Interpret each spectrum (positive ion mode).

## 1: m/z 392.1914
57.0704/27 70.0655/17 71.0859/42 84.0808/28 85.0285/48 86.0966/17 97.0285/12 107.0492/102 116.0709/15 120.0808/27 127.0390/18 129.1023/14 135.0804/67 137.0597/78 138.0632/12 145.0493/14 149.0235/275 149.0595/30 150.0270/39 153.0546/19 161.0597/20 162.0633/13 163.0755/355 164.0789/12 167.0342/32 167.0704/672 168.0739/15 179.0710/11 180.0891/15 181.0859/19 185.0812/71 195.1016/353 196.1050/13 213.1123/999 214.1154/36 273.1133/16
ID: Fragment formulas: 213.1123 C11H17O4+, 195.1016 C11H15O3+, 167.0704 C9H11O3+, 163.0755 C10H11O2+, 149.0235 C8H5O3+, 107.0492 C7H7O+. [M+NH4]+ of C17H26O9; a weak lead is Dihydrosyringin, COc1cc(CCCO)cc(OC)c1OC1OC(CO)C(O)C(O)C1O or something close to it. Likely class: Organooxygen compounds. (p = 0.62). Eluted at 102 s.
Possible structures for C17H26O9 [M+NH4]+ (probability): Dihydrosyringin, COc1cc(CCCO)cc(OC)c1OC1OC(CO)C(O)C(O)C1O 62%; other 38%

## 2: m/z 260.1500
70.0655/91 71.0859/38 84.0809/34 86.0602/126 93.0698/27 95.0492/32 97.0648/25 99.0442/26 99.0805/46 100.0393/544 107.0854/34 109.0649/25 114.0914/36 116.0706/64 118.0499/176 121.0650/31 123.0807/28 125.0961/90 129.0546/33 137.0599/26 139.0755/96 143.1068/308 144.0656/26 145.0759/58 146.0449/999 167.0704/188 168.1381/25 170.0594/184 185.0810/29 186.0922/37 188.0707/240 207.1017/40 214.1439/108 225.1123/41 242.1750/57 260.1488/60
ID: Likely formula C12H21NO5 ([M+H]+, ion C12H22NO5+). Likely class: Carboxylic acids and derivatives. (p = 0.89). Eluted at 101 s.

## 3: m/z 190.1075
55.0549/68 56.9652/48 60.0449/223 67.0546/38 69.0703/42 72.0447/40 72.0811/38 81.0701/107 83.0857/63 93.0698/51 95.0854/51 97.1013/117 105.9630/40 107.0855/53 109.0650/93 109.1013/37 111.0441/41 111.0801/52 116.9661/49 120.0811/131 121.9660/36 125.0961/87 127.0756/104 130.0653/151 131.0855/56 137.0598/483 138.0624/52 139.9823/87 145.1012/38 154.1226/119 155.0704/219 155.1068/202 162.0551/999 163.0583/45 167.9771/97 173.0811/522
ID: Composition C8H16NO4+; not identified further. A better scan would help confirm this. (p = 0.97). Eluted at 89 s.

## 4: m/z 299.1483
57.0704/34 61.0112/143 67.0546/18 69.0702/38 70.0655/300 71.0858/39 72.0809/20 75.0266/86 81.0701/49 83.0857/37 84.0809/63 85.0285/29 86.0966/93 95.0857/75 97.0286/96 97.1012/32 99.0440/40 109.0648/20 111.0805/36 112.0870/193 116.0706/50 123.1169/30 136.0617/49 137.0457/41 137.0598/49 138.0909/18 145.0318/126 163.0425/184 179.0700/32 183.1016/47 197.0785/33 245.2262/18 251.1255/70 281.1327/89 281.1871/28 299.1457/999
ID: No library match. No formula scored well. Mass differences fit C6H8O6 to 123.1169. By mass alone: 116.0706 C5H10NO2+, 97.0286 C5H5O2+, 95.0857 C7H11+, 86.0966 C5H12N+, 84.0809 C5H10N+, 81.0701 C6H9+, 71.0858 C5H11+, 70.0655 C4H8N+. Eluted at 85 s.

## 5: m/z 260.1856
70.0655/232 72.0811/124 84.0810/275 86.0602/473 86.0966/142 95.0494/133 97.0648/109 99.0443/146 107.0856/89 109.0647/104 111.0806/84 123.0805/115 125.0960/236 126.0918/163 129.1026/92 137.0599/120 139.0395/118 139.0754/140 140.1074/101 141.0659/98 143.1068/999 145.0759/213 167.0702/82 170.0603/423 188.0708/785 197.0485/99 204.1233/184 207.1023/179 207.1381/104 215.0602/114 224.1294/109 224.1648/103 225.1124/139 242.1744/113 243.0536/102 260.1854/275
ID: Best ion formula, uncertain: C13H26NO4+. (p = 0.81). Eluted at 89 s.

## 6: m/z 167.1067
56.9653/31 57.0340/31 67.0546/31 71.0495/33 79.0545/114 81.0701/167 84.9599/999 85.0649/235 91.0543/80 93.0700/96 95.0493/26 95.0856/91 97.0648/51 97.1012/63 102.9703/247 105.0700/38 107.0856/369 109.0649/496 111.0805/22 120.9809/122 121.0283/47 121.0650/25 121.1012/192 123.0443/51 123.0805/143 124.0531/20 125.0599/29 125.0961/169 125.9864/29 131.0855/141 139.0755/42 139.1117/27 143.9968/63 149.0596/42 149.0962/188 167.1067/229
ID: Likely formula C10H14O2 ([M+H]+, ion C10H15O2+). (p = 0.83). Eluted at 87 s.

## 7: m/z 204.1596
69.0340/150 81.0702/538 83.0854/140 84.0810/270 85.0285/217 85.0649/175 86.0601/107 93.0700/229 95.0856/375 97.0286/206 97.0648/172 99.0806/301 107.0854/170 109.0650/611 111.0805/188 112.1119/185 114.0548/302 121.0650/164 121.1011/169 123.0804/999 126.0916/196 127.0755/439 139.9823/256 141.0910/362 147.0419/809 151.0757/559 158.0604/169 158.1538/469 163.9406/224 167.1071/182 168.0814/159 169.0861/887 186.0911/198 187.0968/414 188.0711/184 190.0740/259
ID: Best ion formula, uncertain: C10H22NO3+. (p = 0.83). Eluted at 82 s.

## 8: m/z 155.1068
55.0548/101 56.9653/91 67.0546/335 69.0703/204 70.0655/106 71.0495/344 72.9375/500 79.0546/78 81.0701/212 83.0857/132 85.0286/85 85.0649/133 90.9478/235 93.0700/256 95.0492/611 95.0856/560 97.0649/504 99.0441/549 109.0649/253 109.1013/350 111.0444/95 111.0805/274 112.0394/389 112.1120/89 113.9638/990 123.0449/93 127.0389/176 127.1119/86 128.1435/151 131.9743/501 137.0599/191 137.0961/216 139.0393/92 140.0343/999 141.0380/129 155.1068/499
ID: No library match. No formula scored well. Mass differences fit CH2O2 to 109.1013, C2H6O to 109.0649, C4H8 to 99.0441, C2H4O2 to 95.0856. By mass alone: 109.1013 C8H13+, 95.0856 C7H11+, 93.0700 C7H9+, 83.0857 C6H11+, 81.0701 C6H9+, 71.0495 C4H7O+, 69.0703 C5H9+, 67.0546 C5H7+. Eluted at 95 s.

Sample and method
Sample origin: Homo sapiens
Acquired on: Q Exactive
Study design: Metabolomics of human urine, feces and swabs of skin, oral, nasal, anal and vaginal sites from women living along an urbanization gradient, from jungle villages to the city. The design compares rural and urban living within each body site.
Run details: clinical group: healthy; method: C18 positive ESI, Q Exactive; material: feces; extract: ethanol-water (9:1)
Dataset: Amerindians UrbanizationGradient
Keywords: feces, urine, skin, urban
Repository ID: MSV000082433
